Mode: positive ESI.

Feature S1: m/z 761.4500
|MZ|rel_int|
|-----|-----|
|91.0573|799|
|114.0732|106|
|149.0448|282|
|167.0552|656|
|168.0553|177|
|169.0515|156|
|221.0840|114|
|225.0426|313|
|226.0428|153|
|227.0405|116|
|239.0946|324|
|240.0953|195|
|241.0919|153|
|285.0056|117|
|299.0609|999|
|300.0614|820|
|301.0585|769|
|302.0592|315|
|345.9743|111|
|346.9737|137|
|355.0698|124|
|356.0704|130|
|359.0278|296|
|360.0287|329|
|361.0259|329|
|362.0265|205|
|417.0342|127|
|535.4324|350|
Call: Tentatively the lipid SQDG 28:0 (C37H70O12S, [M+Na]+). This ion alone may not settle the call. Eluted at 761 s.
Assigned peaks: 535.4324: C31H60NaO5+ | 359.0278: C10H15O12S+ | 355.0698: C12H19O10S+ | 301.0585: C9H17O9S+ | 299.0609: C9H15O11+ | 241.0919: C8H17O8+ | 239.0946: C9H19O5S+ | 225.0426: C7H13O6S+ | 221.0840: C9H17O4S+ | 167.0552: C5H11O6+ | 149.0448: C5H9O5+ | 91.0573: C4H11S+

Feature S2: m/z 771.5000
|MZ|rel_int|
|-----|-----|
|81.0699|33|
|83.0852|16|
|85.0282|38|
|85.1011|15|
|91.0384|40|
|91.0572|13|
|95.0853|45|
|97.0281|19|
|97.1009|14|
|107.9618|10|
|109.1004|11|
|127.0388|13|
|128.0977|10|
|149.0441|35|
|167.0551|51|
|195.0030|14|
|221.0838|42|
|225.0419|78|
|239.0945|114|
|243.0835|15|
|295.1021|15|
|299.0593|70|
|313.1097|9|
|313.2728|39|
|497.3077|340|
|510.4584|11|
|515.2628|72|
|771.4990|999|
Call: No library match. Formula: undetermined. Small ions: 149.0441 C5H9O5+, 97.0281 C5H5O2+, 95.0853 C7H11+, 91.0384 C3H7O3+, 85.0282 C4H5O2+, 81.0699 C6H9+. Eluted at 762 s.

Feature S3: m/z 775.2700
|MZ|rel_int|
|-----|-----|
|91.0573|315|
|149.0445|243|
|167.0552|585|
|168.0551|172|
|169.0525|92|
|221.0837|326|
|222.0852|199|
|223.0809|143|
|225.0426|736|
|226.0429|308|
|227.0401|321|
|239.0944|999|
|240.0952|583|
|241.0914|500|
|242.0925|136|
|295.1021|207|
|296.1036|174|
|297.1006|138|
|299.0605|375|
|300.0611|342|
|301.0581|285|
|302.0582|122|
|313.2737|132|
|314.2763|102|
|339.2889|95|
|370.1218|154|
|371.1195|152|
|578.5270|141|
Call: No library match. Formula: undetermined. Small ions: 168.0551 C10H6N3+, 149.0445 C5H9O5+. Eluted at 768 s.
